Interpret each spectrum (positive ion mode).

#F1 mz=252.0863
>40%:
177.0545 [C10H9O3+ (loss of C2H5NO2)]
10-40%:
145.0284 [C9H5O2+]
Result: Composition C12H14NO5+; not identified further. Likely class: Carboxylic acids and derivatives. A better scan would help confirm this. (p = 0.97). tR 9.4 min.

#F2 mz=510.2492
>40%:
126.0219 [C2H8NO3S+],321.2209 [C23H29O+],331.2053 [C24H27O+],349.2159 [C24H29O2+],446.2354 [C25H36NO4S+ (loss of CH2O2 + H2O)]
10-40%:
135.0803 [C9H11O+],208.0635 [C7H14NO4S+],209.1323 [C16H17+],223.1477 [C17H19+],303.2100 [C23H27+],305.2255 [C23H29+],319.2046 [C23H27O+],323.2363 [C23H31O+],337.2150 [C23H29O2+],367.2261 [C24H31O3+],444.2192 [C25H34NO4S+ (loss of CH6O3)],448.2512 [C25H38NO4S+ (loss of CH2O3)],462.2302 [C25H36NO5S+ (loss of CH4O2)],464.2460 [C25H38NO5S+ (loss of CH2O2)],474.2314 [C26H36NO5S+ (loss of 2 H2O)],492.2458
<10%:
85.0648 [C5H9O+],109.0649 [C7H9O+],145.1012 [C11H13+],171.1171 [C13H15+],185.1323 [C14H17+],197.1326 [C15H17+],199.1482 [C15H19+],211.1482 [C16H19+],227.1426 [C16H19O+],241.1589 [C17H21O+],253.1584 [C18H21O+],279.1740 [C20H23O+],313.1931,339.2326 [C23H31O2+],456.2216 [C26H34NO4S+ (loss of 3 H2O)]
Result: Best ion formula, uncertain: C26H40NO7S+. (p = 0.58). tR 9.4 min.

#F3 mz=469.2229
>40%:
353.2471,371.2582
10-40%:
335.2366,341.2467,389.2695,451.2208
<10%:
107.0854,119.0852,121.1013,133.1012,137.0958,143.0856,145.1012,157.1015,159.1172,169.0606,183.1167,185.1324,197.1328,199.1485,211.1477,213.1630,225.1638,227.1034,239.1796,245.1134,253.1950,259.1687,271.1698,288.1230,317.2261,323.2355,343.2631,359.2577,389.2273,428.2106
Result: Best ion formula, uncertain: C24H37O7S+. tR 9.4 min.

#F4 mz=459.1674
>40%:
325.1794,327.0891 [C15H19O6S+],343.1900,379.2091,381.1376 [C19H25O6S+ (loss of C2H6O3)],423.1459 [C21H27O7S+ (loss of 2 H2O)]
10-40%:
93.0699 [C7H9+],111.0803 [C7H11O+],121.0650 [C8H9O+],137.0603 [C8H9O2+],153.0915 [C9H13O2+],161.0965 [C11H13O+],171.0801 [C12H11O+],173.0961 [C12H13O+],209.1171 [C12H17O3+],265.1595 [C19H21O+],283.1692 [C19H23O2+],289.0740 [C12H17O6S+],289.1598,297.1860 [C20H25O2+],307.1699,330.2080,339.2441,361.1999 [C21H29O5+ (loss of H2O4S)],405.1359 [C21H25O6S+ (loss of 3 H2O)],441.1561 [C21H29O8S+ (loss of H2O)],441.2654,459.1706 [C21H31O9S+ precursor]
<10%:
81.0699 [C6H9+],95.0493 [C6H7O+],97.0650 [C6H9O+],147.0809 [C10H11O+],191.1074 [C12H15O2+],263.1430 [C19H19O+],279.1747 [C20H23O+],301.1796 [C19H25O3+]
Result: Best ion formula, uncertain: C21H31O9S+. (p = 0.53). tR 9.4 min.

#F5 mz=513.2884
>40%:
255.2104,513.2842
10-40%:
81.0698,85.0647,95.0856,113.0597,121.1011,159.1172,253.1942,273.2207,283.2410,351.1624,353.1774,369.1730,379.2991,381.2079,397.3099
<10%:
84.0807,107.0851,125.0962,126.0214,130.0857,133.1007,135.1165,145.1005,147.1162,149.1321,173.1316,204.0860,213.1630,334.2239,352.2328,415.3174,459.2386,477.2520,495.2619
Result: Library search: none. No confident formula. Low-mass fragments fit 159.1172 C12H15+, 149.1321 C11H17+, 147.1162 C11H15+, 145.1005 C11H13+, 135.1165 C10H15+, 133.1007 C10H13+, 125.0962 C8H13O+, 121.1011 C9H13+, 113.0597 C6H9O2+, 107.0851 C8H11+, 95.0856 C7H11+, 85.0647 C5H9O+, 84.0807 C5H10N+, 81.0698 C6H9+. tR 9.4 min.

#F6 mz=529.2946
>40%:
333.2209,351.2314,458.2356 [C26H36NO4S+ (loss of H9NO3)],476.2462 [C26H38NO5S+ (loss of 2 H2O + NH3)]
10-40%:
126.0219 [C2H8NO3S+],208.0635 [C7H14NO4S+],209.1324,227.1428 [C16H19O+],315.2104,350.2487 [C24H32NO+],368.2593 [C24H34NO2+],475.2635 [C26H39N2O4S+ (loss of 3 H2O)],493.2730 [C26H41N2O5S+ (loss of 2 H2O)],494.2569 [C26H40NO6S+ (loss of H2O + NH3)]
<10%:
50.9148,52.9160,85.0648 [C5H9O+],137.0960 [C9H13O+],195.1167,211.1477,223.1477,235.1467,241.1592,249.1638,253.1578,267.1745,281.1891,305.2261,323.2355,369.2428,378.1735,511.2845 [C26H43N2O6S+ (loss of H2O)],512.2695,529.2932 [C26H45N2O7S+ precursor]
Result: Best ion formula, uncertain: C26H45N2O7S+. Likely class: Steroids and steroid derivatives. (p = 0.54). tR 9.4 min.

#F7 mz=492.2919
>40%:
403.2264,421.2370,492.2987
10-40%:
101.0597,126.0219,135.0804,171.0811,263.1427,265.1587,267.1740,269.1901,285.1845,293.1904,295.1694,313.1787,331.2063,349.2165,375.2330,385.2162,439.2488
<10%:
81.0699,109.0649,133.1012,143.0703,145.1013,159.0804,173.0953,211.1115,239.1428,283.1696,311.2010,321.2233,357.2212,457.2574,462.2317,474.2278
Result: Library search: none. No confident formula. Low-mass fragments fit 145.1013 C11H13+, 143.0703 C7H11O3+, 135.0804 C9H11O+, 133.1012 C10H13+, 109.0649 C7H9O+, 101.0597 C5H9O2+, 81.0699 C6H9+. tR 9.4 min.

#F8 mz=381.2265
>40%:
208.0602,299.2002 [C20H27O2+ (loss of CH6O4)],317.2106 [C20H29O3+ (loss of CH2O2 + H2O)],363.2166 [C21H31O5+ (loss of H2O)]
10-40%:
99.0439 [C5H7O2+],164.0703,255.1742 [C18H23O+],263.1787 [C20H23+],278.1208,281.1898 [C20H25O+],345.2059 [C21H29O4+ (loss of 2 H2O)],381.2273 [C21H33O6+ precursor]
<10%:
81.0700 [C6H9+],84.0809,92.0801,95.0491,95.0854,107.0858 [C8H11+],109.0646 [C7H9O+],116.0705,121.0649,133.1011 [C10H13+],143.0853 [C11H11+],145.1015,159.0806 [C11H11O+],161.0960 [C11H13O+],163.1113,171.1167 [C13H15+],201.1280 [C14H17O+],253.1957 [C19H25+],283.1685 [C19H23O2+ (loss of C2H10O4)],301.1777,309.1841 [C21H25O2+ (loss of H8O4)],327.1568,327.1945 [C21H27O3+ (loss of 3 H2O)],336.1078
Result: Likely formula C21H32O6 ([M+H]+, ion C21H33O6+). Likely class: Steroids and steroid derivatives. (p = 0.78). tR 9.4 min.
Possible structures for C21H32O6 [M+H]+ (probability): 0.13 CC12CCC(O)CC1CCC1C2C(=O)CC2(C)C1CCC2(O)C(O)C(=O)O; 0.87 none of these

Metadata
Species: Homo sapiens
Method: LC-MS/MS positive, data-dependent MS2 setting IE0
Material: meconium
Study: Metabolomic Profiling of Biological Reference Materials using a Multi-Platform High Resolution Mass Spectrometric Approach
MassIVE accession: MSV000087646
